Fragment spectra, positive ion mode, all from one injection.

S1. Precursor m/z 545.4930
pico 57.070 intens. 14.8 (C4H9+)
pico 67.054 intens. 55.6 (C5H7+)
pico 69.070 intens. 42.7 (C5H9+)
pico 71.086 intens. 14.7 (C5H11+)
pico 81.070 intens. 84.5 (C6H9+)
pico 83.086 intens. 35.3 (C6H11+)
pico 93.070 intens. 23.8 (C7H9+)
pico 95.086 intens. 100.0 (C7H11+)
pico 97.101 intens. 15.8 (C7H13+)
pico 109.101 intens. 48.7 (C8H13+)
pico 121.101 intens. 29.8 (C9H13+)
pico 123.117 intens. 33.1 (C9H15+)
pico 527.479 intens. 37.9
pico 545.493 intens. 50.0 (C36H65O3+ precursor)
Assignment: A weak lead: FA 36:3;O2, C36H66O4, [M+H-H2O]+. Elutes at 9.3 min.

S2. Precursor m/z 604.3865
pico 57.070 intens. 5.1 (C4H9+ (*C(C)(C)C))
pico 59.050 intens. 21.0 (C3H7O+)
pico 67.055 intens. 6.9 (C5H7+)
pico 81.070 intens. 6.9 (C6H9+)
pico 87.044 intens. 37.5 (C4H7O2+)
pico 95.086 intens. 13.7 (C7H11+)
pico 121.065 intens. 14.4 (C8H9O+)
pico 163.075 intens. 7.2 (C10H11O2+)
pico 177.127 intens. 100.0 (C12H17O+ (*Cc1cc(C)c(O)c(C(C)(C)C)c1))
pico 207.101 intens. 51.1 (C12H15O3+)
pico 219.138 intens. 8.0 (C14H19O2+ (*C(=O)CCc1cc(C)c(O)c(C(C)(C)C)c1))
pico 263.164 intens. 47.3 (C16H23O3+ (*CCOC(=O)CCc1cc(C)c(O)c(C(C)(C)C)c1))
pico 585.488 intens. 5.7
pico 586.485 intens. 6.4
Assignment: Likely Cc1cc(CCC(=O)OCCOCCOCCOC(=O)CCc2cc(C)c(O)c(C(C)(C)C)c2)cc(C(C)(C)C)c1O (C34H50O8, [M+NH4]+). Class: Benzene and substituted derivatives. Elutes at 9.3 min.
Chance of each structure for C34H50O8 [M+NH4]+: Cc1cc(CCC(=O)OCCOCCOCCOC(=O)CCc2cc(C)c(O)c(C(C)(C)C)c2)cc(C(C)(C)C)c1O (0.82); something else (0.18)

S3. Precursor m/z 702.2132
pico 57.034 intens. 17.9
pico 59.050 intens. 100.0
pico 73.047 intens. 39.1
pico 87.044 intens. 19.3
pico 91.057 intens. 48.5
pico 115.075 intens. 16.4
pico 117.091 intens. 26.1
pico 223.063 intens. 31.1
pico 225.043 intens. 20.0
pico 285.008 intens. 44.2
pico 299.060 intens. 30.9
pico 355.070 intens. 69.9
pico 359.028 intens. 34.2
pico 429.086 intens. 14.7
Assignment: Reads as siloxane background ion. Elutes at 9.3 min.

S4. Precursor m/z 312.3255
pico 57.070 intens. 43.1 (C4H9+)
pico 60.081 intens. 44.1 (C3H10N+)
pico 69.070 intens. 19.3 (C5H9+)
pico 71.086 intens. 36.4 (C5H11+)
pico 73.029 intens. 83.9
pico 81.070 intens. 11.2 (C6H9+)
pico 83.086 intens. 10.4 (C6H11+)
pico 85.101 intens. 11.8 (C6H13+)
pico 89.059 intens. 18.5
pico 121.101 intens. 10.6 (C9H13+)
pico 133.086 intens. 14.4
pico 149.850 intens. 9.9
pico 239.147 intens. 42.5
pico 312.325 intens. 100.0 (C20H42NO+ precursor)
Assignment: Ion C20H42NO+, likely [M+H]+ of C20H41NO; structure open. A better scan would help confirm this. Elutes at 9.3 min.
Chance of each structure for C20H41NO [M+H]+: 3,7,11,15-tetramethylhexadecanamide, CC(C)CCCC(C)CCCC(C)CCCC(C)CC(N)=O (0.14); something else (0.86)

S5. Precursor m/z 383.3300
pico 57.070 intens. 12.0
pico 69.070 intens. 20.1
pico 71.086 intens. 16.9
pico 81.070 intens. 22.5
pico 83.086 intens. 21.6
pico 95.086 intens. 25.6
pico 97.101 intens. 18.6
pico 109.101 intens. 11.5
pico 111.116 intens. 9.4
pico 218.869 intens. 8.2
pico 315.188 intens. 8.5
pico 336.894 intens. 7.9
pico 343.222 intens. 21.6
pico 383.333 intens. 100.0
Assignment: By mass alone: 111.116 C8H15+, 109.101 C8H13+, 97.101 C7H13+, 95.086 C7H11+, 83.086 C6H11+, 81.070 C6H9+, 71.086 C5H11+, 69.070 C5H9+, 57.070 C4H9+. Elutes at 9.3 min.

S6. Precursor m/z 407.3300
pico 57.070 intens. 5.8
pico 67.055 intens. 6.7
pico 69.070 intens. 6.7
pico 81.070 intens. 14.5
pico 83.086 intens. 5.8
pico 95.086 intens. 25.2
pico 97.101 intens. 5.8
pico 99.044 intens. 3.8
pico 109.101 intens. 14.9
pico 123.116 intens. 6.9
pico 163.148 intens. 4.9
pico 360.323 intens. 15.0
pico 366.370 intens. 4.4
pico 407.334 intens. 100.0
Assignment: By mass alone: 163.148 C12H19+, 123.116 C9H15+, 109.101 C8H13+, 99.044 C5H7O2+, 97.101 C7H13+, 95.086 C7H11+, 83.086 C6H11+, 81.070 C6H9+, 69.070 C5H9+, 67.055 C5H7+, 57.070 C4H9+. Elutes at 9.3 min.

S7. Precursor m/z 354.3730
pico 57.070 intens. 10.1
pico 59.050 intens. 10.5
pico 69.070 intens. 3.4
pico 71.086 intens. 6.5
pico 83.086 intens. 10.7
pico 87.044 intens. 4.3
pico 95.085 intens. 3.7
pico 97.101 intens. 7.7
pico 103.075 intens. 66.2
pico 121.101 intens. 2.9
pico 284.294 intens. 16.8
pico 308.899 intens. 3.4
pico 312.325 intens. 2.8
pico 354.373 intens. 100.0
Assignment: Composition C23H48NO+; not identified further. Elutes at 9.4 min.

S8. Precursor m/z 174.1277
pico 59.050 intens. 1.2
pico 88.022 intens. 3.7
pico 92.900 intens. 1.1
pico 118.065 intens. 7.2 (C8H8N+ (loss of C4H8))
pico 130.032 intens. 2.8
pico 132.081 intens. 20.4 (C9H10N+ (loss of C3H6))
pico 133.076 intens. 5.4
pico 133.930 intens. 4.6
pico 134.071 intens. 7.4
pico 144.081 intens. 1.3 (C10H10N+ (loss of C2H6))
pico 145.089 intens. 2.8 (C10H11N+•)
pico 151.940 intens. 6.1
pico 159.105 intens. 4.7 (C11H13N+•)
pico 174.128 intens. 100.0 (C12H16N+ precursor)
Assignment: Tentatively 2,2,4-Trimethyl-1,2-dihydroquinoline, CC1=CC(C)(C)Nc2ccccc21 (C12H15N, [M+H]+). Elutes at 9.4 min.
Chance of each structure for C12H15N [M+H]+: 2,2,4-Trimethyl-1,2-dihydroquinoline, CC1=CC(C)(C)Nc2ccccc21 (0.62); something else (0.38)

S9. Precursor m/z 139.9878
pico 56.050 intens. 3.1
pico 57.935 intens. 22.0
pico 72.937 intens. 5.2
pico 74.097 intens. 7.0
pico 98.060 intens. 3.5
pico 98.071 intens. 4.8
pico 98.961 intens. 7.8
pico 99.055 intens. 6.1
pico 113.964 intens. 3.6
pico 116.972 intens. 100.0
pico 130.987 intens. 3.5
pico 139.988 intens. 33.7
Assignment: Probably not a sample metabolite as such: nickel adduct ion, NiC4H6N2+. Elutes at 9.4 min.

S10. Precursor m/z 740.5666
pico 57.034 intens. 19.0 (C3H5O+)
pico 59.050 intens. 100.0 (C3H7O+)
pico 67.055 intens. 16.2 (C5H7+)
pico 71.086 intens. 7.5 (C5H11+)
pico 81.070 intens. 24.8 (C6H9+)
pico 87.044 intens. 16.7 (C4H7O2+)
pico 89.060 intens. 8.9
pico 111.044 intens. 15.4 (C6H7O2+)
pico 115.075 intens. 8.4 (C6H11O2+)
pico 117.091 intens. 21.2 (C6H13O2+)
pico 277.216 intens. 9.4 (C18H29O2+)
pico 295.226 intens. 22.1 (C18H31O3+)
pico 313.273 intens. 17.9 (C19H37O3+)
pico 740.562 intens. 43.1 (C40H79NNaO9+ precursor)
Assignment: Probably HexCer 34:0;O3, C40H79NO9, as [M+Na]+. Another ion of the same compound would help confirm this. Elutes at 9.4 min.

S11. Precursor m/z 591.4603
pico 57.034 intens. 4.2 (C3H5O+)
pico 59.050 intens. 22.6 (C3H7O+)
pico 69.070 intens. 3.2 (C5H9+)
pico 71.086 intens. 3.7 (C5H11+)
pico 81.070 intens. 5.4 (C6H9+)
pico 95.086 intens. 8.3 (C7H11+)
pico 109.102 intens. 5.4 (C8H13+)
pico 121.101 intens. 8.1 (C9H13+)
pico 159.080 intens. 3.4 (C11H11O+)
pico 309.203 intens. 24.7 (C16H30NaO4+)
pico 337.235 intens. 24.9 (C18H34NaO4+)
pico 491.313 intens. 4.9
pico 550.349 intens. 4.0
pico 591.460 intens. 100.0 (C34H64NaO6+ precursor)
Assignment: Best ion formula, uncertain: C34H64NaO6+. Elutes at 9.4 min.

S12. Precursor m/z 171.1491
pico 55.055 intens. 5.7 (C4H7+)
pico 72.045 intens. 63.7 (C3H6NO+ (loss of C6H13N))
pico 72.937 intens. 2.7
pico 83.086 intens. 16.4 (C6H11+ (loss of C3H8N2O))
pico 84.044 intens. 2.6
pico 89.071 intens. 84.6 (C3H9N2O+ (loss of C6H10))
pico 92.049 intens. 5.9 (C6H6N+ (loss of C3H13NO))
pico 93.057 intens. 6.8
pico 130.061 intens. 7.2
pico 171.149 intens. 100.0 (C9H19N2O+ precursor)
Assignment: Tentatively 3-Cyclohexyl-1,1-dimethylurea, CN(C)C(=O)NC1CCCCC1 (C9H18N2O, [M+H]+). Elutes at 9.4 min.
Chance of each structure for C9H18N2O [M+H]+: 3-Cyclohexyl-1,1-dimethylurea, CN(C)C(=O)NC1CCCCC1 (0.58); something else (0.42)

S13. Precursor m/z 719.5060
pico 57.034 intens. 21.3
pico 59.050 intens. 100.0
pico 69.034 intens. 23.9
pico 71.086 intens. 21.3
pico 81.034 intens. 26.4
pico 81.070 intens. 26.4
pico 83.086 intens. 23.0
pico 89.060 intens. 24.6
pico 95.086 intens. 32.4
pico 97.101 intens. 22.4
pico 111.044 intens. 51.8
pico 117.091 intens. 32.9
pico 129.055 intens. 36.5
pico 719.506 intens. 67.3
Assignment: Tentative formulas, best first: C42H71O9+, score 0.21. By mass alone: 129.055 C6H9O3+, 117.091 C6H13O2+, 111.044 C6H7O2+, 97.101 C7H13+, 95.086 C7H11+, 89.060 C4H9O2+, 83.086 C6H11+, 81.070 C6H9+, 81.034 C5H5O+, 71.086 C5H11+, 69.034 C4H5O+, 59.050 C3H7O+, 57.034 C3H5O+. Possible markers: 89.060 (polyethylene glycol unit). Elutes at 9.4 min.

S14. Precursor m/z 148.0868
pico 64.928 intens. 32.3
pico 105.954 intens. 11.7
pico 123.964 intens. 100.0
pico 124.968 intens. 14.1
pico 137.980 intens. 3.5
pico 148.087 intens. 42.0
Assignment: Best ion formula, uncertain: C8H10N3+. Possibly formed in the source. Much of the strong signal is not assigned to this ion. Elutes at 9.4 min.

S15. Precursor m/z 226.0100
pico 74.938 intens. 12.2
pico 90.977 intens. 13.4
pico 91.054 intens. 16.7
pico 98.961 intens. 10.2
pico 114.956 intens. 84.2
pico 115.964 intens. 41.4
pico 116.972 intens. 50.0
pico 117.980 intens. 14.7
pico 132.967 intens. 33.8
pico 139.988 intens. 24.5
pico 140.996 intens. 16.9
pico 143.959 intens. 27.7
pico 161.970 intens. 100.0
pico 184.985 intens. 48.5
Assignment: Reads as inorganic or metal-containing ion. Elutes at 9.4 min.

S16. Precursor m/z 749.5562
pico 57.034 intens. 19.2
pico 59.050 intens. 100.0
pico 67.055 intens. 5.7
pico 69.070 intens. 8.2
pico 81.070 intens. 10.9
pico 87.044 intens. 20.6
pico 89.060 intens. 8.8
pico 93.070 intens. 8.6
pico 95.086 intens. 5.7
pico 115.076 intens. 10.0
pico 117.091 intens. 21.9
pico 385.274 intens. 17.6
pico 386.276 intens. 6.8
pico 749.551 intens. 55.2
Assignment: Tentative formulas, best first: C44H77O9+, score 0.81. If right, neutral C44H76O9, [M+H]+. If C44H77O9+: fragments: 385.274 C25H37O3+, 117.091 C6H13O2+, 115.076 C6H11O2+, 95.086 C7H11+, 93.070 C7H9+, 87.044 C4H7O2+, 81.070 C6H9+, 69.070 C5H9+, 67.055 C5H7+, 59.050 C3H7O+, 57.034 C3H5O+. Elutes at 9.4 min.

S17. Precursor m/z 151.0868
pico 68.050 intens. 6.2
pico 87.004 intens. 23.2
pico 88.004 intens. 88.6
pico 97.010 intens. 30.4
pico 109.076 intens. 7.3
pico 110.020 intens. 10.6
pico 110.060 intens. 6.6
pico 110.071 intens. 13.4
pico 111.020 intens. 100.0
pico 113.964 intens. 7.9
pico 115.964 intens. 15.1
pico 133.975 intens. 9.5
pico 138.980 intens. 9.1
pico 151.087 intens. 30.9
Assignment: Best ion formula, uncertain: C8H11N2O+. Much of the strong signal is not assigned to this ion. Elutes at 9.4 min.

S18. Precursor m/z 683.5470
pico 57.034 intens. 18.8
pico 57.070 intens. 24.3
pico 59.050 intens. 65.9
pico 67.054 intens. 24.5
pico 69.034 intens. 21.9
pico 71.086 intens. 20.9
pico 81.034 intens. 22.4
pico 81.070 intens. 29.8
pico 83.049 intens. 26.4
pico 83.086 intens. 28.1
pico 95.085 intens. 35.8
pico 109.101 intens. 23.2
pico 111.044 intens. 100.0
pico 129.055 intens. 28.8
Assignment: Tentative formulas, best first: C40H75O8+, score 0.23. By mass alone: 129.055 C6H9O3+, 111.044 C6H7O2+, 109.101 C8H13+, 95.085 C7H11+, 83.086 C6H11+, 83.049 C5H7O+, 81.070 C6H9+, 81.034 C5H5O+, 71.086 C5H11+, 69.034 C4H5O+, 67.054 C5H7+, 59.050 C3H7O+, 57.070 C4H9+, 57.034 C3H5O+. Elutes at 9.5 min.

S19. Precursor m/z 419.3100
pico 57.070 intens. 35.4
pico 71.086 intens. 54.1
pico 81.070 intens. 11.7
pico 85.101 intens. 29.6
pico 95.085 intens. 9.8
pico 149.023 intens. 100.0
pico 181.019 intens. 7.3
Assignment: By mass alone: 95.085 C7H11+, 85.101 C6H13+, 81.070 C6H9+, 71.086 C5H11+, 57.070 C4H9+. Elutes at 9.5 min.

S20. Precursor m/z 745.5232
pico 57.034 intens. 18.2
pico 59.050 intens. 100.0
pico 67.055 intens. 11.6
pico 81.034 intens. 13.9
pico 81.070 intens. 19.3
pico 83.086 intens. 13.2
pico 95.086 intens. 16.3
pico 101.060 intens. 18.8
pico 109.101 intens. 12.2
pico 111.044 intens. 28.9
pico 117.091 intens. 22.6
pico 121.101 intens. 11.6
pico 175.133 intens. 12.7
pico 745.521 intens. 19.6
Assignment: Tentative formulas, best first: C44H73O9+, score 0.68. If right, neutral C44H72O9, [M+H]+. If C44H73O9+: assigned ions: 175.133 C9H19O3+, 121.101 C9H13+, 117.091 C6H13O2+, 111.044 C6H7O2+, 109.101 C8H13+, 101.060 C5H9O2+, 95.086 C7H11+, 83.086 C6H11+, 81.070 C6H9+, 81.034 C5H5O+, 67.055 C5H7+, 59.050 C3H7O+, 57.034 C3H5O+. Elutes at 9.5 min.

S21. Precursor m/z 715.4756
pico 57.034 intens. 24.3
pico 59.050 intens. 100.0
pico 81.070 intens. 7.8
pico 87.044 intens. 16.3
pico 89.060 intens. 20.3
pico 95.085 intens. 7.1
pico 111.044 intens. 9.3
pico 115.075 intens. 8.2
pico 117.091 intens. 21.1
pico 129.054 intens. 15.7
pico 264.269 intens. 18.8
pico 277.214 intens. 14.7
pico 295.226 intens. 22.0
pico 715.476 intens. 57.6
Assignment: By mass alone: 129.054 C6H9O3+, 117.091 C6H13O2+, 115.075 C6H11O2+, 111.044 C6H7O2+, 95.085 C7H11+, 89.060 C4H9O2+, 87.044 C4H7O2+, 81.070 C6H9+, 59.050 C3H7O+, 57.034 C3H5O+. Possible markers: 89.060 (polyethylene glycol unit). Elutes at 9.5 min.

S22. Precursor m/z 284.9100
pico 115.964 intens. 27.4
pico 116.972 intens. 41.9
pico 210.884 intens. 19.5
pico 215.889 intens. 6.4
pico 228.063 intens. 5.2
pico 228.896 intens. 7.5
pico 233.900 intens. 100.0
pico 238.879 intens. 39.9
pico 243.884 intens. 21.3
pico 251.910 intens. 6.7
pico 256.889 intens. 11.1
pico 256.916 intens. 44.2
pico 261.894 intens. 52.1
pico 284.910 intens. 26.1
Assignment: Reads as inorganic or metal-containing ion. Elutes at 9.5 min.

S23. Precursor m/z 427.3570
pico 57.070 intens. 23.8 (C4H9+)
pico 69.034 intens. 8.3 (C4H5O+)
pico 69.070 intens. 28.8 (C5H9+)
pico 81.033 intens. 9.5 (C5H5O+)
pico 81.070 intens. 16.0 (C6H9+)
pico 83.086 intens. 20.3 (C6H11+)
pico 95.085 intens. 16.1 (C7H11+)
pico 97.101 intens. 9.4 (C7H13+)
pico 109.101 intens. 8.5 (C8H13+)
pico 129.055 intens. 23.7
pico 149.096 intens. 15.7 (C10H13O+)
pico 165.091 intens. 100.0 (C10H13O2+)
pico 203.107 intens. 40.1 (C13H15O2+)
pico 427.358 intens. 21.5 (C29H47O2+ precursor)
Assignment: [M+H]+ of C29H46O2; a weak lead is CC(C)=CCCC(C)=CCCC(C)CCCC1(C)CCc2c(C)c(O)c(C)c(C)c2O1 or something close to it. Class: Prenol lipids. Elutes at 9.5 min.
Chance of each structure for C29H46O2 [M+H]+: CC(C)=CCCC(C)=CCCC(C)CCCC1(C)CCc2c(C)c(O)c(C)c(C)c2O1 (0.29); something else (0.71)

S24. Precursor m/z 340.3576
pico 55.055 intens. 0.9 (C4H7+)
pico 57.070 intens. 5.4 (C4H9+)
pico 69.070 intens. 1.9 (C5H9+)
pico 71.086 intens. 2.9 (C5H11+)
pico 74.060 intens. 2.1 (C3H8NO+)
pico 83.086 intens. 1.9 (C6H11+)
pico 88.076 intens. 10.3 (C4H10NO+)
pico 95.085 intens. 1.0 (C7H11+)
pico 97.101 intens. 1.5 (C7H13+)
pico 100.076 intens. 1.0 (C5H10NO+)
pico 102.091 intens. 6.5 (C5H12NO+)
pico 116.107 intens. 2.3 (C6H14NO+)
pico 130.122 intens. 0.9 (C7H16NO+)
pico 340.357 intens. 100.0 (C22H46NO+ precursor)
Assignment: [M+H]+ of C22H45NO; a weak lead is Docosanamide, CCCCCCCCCCCCCCCCCCCCCC(N)=O or something close to it. Class: Fatty Acyls. Elutes at 9.5 min.
Chance of each structure for C22H45NO [M+H]+: Docosanamide, CCCCCCCCCCCCCCCCCCCCCC(N)=O (0.65); something else (0.35)

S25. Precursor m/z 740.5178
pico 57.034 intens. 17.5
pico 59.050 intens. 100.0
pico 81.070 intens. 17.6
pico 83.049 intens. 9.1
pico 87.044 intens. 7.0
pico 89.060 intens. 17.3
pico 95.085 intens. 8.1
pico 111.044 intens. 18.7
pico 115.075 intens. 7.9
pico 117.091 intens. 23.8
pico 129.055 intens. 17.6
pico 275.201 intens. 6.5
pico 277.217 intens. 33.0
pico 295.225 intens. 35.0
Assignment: By mass alone: 129.055 C6H9O3+, 117.091 C6H13O2+, 115.075 C6H11O2+, 111.044 C6H7O2+, 95.085 C7H11+, 89.060 C4H9O2+, 87.044 C4H7O2+, 83.049 C5H7O+, 81.070 C6H9+, 59.050 C3H7O+, 57.034 C3H5O+. Possible markers: 89.060 (polyethylene glycol unit). Elutes at 9.5 min.

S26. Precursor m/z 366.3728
pico 57.070 intens. 84.6 (C4H9+)
pico 69.070 intens. 96.1 (C5H9+)
pico 71.086 intens. 52.9 (C5H11+)
pico 81.070 intens. 51.7 (C6H9+)
pico 83.086 intens. 100.0 (C6H11+)
pico 95.085 intens. 68.4 (C7H11+)
pico 97.101 intens. 93.4 (C7H13+)
pico 109.101 intens. 43.6 (C8H13+)
pico 111.117 intens. 42.9 (C8H15+)
pico 121.101 intens. 42.6 (C9H13+)
pico 135.117 intens. 46.5 (C10H15+)
pico 331.336 intens. 39.6 (C24H43+ (loss of H2O + NH3))
pico 349.346 intens. 47.1 (C24H45O+ (loss of NH3))
pico 366.373 intens. 95.1 (C24H48NO+ precursor)
Assignment: Ion C24H48NO+, likely [M+H]+ of C24H47NO; structure open. Class: Fatty Acyls. Elutes at 9.5 min.

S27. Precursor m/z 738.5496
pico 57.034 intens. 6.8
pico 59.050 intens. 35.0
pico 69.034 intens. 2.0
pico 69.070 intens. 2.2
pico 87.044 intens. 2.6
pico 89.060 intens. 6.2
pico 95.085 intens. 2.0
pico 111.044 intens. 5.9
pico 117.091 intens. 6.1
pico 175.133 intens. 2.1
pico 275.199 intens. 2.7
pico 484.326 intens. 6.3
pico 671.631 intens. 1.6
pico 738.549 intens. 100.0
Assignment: Tentative formulas, best first: C42H76NO9+, score 0.69. If right, neutral C42H75NO9, [M+H]+. If C42H76NO9+: fragments: 484.326 C26H46NO7+, 175.133 C9H19O3+, 117.091 C6H13O2+, 111.044 C6H7O2+, 95.085 C7H11+, 87.044 C4H7O2+, 69.070 C5H9+, 69.034 C4H5O+, 59.050 C3H7O+, 57.034 C3H5O+. Elutes at 9.5 min.

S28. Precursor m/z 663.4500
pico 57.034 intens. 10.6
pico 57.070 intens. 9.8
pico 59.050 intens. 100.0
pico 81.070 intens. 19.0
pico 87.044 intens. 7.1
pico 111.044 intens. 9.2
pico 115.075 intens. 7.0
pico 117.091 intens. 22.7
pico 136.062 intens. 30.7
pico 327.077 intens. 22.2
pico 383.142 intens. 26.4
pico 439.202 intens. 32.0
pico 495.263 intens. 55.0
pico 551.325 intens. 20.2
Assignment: By mass alone: 136.062 C5H6N5+, 117.091 C6H13O2+, 115.075 C6H11O2+, 111.044 C6H7O2+, 87.044 C4H7O2+, 81.070 C6H9+, 59.050 C3H7O+, 57.070 C4H9+, 57.034 C3H5O+. Possible markers: 136.062 (protonated adenine). Elutes at 9.5 min.

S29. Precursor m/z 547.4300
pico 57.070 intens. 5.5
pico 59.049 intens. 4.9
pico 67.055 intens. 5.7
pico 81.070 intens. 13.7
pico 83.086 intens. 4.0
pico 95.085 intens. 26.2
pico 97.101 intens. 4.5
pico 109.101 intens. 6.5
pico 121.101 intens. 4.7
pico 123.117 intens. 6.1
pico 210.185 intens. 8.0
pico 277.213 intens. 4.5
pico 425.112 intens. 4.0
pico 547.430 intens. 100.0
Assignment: Tentative formulas, best first: C29H59N2O7+, score 0.11. By mass alone: 123.117 C9H15+, 121.101 C9H13+, 109.101 C8H13+, 97.101 C7H13+, 95.085 C7H11+, 83.086 C6H11+, 81.070 C6H9+, 67.055 C5H7+, 59.049 C3H7O+, 57.070 C4H9+. Elutes at 9.5 min.

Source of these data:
Species: Mus musculus
Acquired on: Q Exactive
Extract: methanol-water (4:1)
Strain: C57BL/6N
Method: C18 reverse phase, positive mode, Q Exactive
Treatment: sleep deprivation
Material: serum
Project: ONR Primary - plasma
